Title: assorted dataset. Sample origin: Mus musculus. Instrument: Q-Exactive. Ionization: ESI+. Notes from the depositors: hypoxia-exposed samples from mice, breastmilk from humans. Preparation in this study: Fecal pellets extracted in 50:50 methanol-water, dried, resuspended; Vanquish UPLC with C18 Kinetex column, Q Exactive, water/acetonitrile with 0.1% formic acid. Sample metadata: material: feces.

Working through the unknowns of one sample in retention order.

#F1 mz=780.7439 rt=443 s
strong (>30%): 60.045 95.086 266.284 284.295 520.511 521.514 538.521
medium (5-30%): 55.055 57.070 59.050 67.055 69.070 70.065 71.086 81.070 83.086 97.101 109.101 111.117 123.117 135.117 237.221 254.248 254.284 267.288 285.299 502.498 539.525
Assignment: Tentatively CCCCCCCCCCCCCCCC(O)C(CO)NC(=O)CC(CCCCCCCCCCCCC)OC(=O)CCCCCCCCCCCCCC or a related isomer (C49H97NO5, [M+H]+). Class: Fatty Acyls.
Peaks: 538.521: C34H68NO3+; 520.511: C34H66NO2+; 284.295: C18H38NO+; 266.284: C18H36N+; 254.284: C17H36N+; 254.248: C16H32NO+; 237.221: C16H29O+; 135.117: C10H15+; 123.117: C9H15+; 111.117: C8H15+; 109.101: C8H13+; 97.101: C7H13+; 95.086: C7H11+; 83.086: C6H11+; 81.070: C6H9+; 71.086: C5H11+; 70.065: C4H8N+; 69.070: C5H9+; 67.055: C5H7+; 60.045: C2H6NO+; 59.050: C3H7O+; 57.070: C4H9+; 55.055: C4H7+
Chance of each structure for C49H97NO5 [M+H]+: CCCCCCCCCCCCCCCC(O)C(CO)NC(=O)CC(CCCCCCCCCCCCC)OC(=O)CCCCCCCCCCCCCC: 41%; not listed: 59%

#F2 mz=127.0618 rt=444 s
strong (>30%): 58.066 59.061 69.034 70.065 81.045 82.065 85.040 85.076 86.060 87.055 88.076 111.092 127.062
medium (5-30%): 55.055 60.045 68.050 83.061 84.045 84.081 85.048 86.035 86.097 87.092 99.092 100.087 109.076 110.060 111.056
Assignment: C4H7N4O+; most likely C4H6N4O as [M+H]+. No structure assigned.

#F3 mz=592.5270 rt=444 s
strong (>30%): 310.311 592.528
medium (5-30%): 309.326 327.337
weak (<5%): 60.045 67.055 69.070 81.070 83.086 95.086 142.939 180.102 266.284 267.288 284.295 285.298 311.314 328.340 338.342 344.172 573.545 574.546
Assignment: Probably Cer 35:0;O3, C35H71NO4, as [M+Na]+. This ion alone may not settle the call.
Peaks: 592.528: C35H71NNaO4+ (precursor); 310.311: C20H40NO+; 60.045: C2H6NO+

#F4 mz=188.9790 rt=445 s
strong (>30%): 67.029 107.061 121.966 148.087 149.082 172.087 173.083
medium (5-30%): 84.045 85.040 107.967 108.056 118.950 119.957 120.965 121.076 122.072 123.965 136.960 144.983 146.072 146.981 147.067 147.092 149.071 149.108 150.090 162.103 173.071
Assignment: No formula scored well. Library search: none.

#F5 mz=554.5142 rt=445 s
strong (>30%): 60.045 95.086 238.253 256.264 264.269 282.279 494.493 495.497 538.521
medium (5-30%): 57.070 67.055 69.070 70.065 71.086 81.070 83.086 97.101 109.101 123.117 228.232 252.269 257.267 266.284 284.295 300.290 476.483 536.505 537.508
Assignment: Probably Cer 34:1;O3, C34H67NO4, as [M+H]+.
Peaks: 536.505: C34H66NO3+ loss of H2O; 494.493: C32H64NO2+ loss of C2H4O2; 476.483: C32H62NO+ loss of C2H6O3; 300.290: C18H38NO2+; 284.295: C18H38NO+; 282.279: C18H36NO+; 266.284: C18H36N+; 264.269: C18H34N+; 256.264: C16H34NO+; 252.269: C17H34N+; 238.253: C16H32N+; 228.232: C14H30NO+; 123.117: C9H15+; 109.101: C8H13+; 97.101: C7H13+; 95.086: C7H11+; 83.086: C6H11+; 81.070: C6H9+; 71.086: C5H11+; 70.065: C4H8N+; 69.070: C5H9+; 67.055: C5H7+; 60.045: C2H6NO+; 57.070: C4H9+

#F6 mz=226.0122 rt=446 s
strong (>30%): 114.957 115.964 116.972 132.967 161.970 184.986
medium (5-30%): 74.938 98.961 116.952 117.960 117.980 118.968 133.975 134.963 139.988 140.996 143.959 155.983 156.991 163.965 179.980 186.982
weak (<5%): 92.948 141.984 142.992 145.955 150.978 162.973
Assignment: Reads as inorganic or metal-containing ion.

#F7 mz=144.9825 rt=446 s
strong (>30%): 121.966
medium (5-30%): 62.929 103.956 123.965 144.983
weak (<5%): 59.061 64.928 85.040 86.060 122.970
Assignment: Reads as inorganic or metal-containing ion.

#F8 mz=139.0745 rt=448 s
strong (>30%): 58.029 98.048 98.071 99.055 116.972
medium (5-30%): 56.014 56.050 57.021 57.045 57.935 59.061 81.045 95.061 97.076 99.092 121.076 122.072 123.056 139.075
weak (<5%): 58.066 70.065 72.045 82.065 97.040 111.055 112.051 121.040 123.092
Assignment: Fragments with one fitting formula: 123.056 C6H7N2O+, 122.072 C6H8N3+, 99.055 C4H7N2O+, 98.071 C4H8N3+, 97.076 C5H9N2+, 95.061 C5H7N2+, 81.045 C4H5N2+, 59.061 C2H7N2+. No formula scored well. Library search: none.
